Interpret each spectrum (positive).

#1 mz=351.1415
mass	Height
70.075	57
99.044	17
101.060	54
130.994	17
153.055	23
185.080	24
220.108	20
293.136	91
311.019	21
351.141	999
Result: Best ion formula, uncertain: C16H24NaO7+. RT = 2.1 min

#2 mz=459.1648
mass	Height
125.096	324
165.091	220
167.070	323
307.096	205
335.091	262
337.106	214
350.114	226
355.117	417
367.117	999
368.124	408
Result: Best ion formula, uncertain: C24H27O9+. RT = 4.5 min.
Peaks:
125.096 = C8H13O+
165.091 = C10H13O2+
167.070 = C9H11O3+
307.096 = C19H15O4+
337.106 = C20H17O5+
350.114 = C21H18O5+•
355.117 = C20H19O6+
367.117 = C21H19O6+ (C3H8O3 lost)

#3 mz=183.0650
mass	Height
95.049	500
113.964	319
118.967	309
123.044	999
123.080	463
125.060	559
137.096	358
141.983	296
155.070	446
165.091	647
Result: Tentatively Syringaldehyde, COc1cc(C=O)cc(OC)c1O or a related isomer (C9H10O4, [M+H]+). RT = 6.3 min.
Peaks:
95.049 = C6H7O+ (C3H4O3 lost)
123.044 = C7H7O2+ (C2H4O2 lost)
125.060 = C7H9O2+ (C2H2O2 lost)
155.070 = C8H11O3+ (CO lost)
Structure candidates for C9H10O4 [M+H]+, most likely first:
Syringaldehyde, COc1cc(C=O)cc(OC)c1O 0.19
not listed 0.81

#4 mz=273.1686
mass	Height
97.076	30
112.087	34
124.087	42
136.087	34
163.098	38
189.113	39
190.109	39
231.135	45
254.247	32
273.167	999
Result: Low-mass fragments fit 163.098 C8H11N4+, 136.087 C7H10N3+, 124.087 C6H10N3+, 112.087 C5H10N3+, 97.076 C5H9N2+. RT = 10.6 min

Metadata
Source given for the study: built environment
Mass spectrometer: Q Exactive
Preparation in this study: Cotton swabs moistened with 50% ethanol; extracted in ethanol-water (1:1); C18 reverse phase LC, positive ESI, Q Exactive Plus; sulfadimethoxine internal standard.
Setting: office building
Material: linoleum surface swab
Method: C18 positive ESI Q Exactive Plus
Surface location: door_handle_labOrOffice
Extract: 50% ethanol
Study: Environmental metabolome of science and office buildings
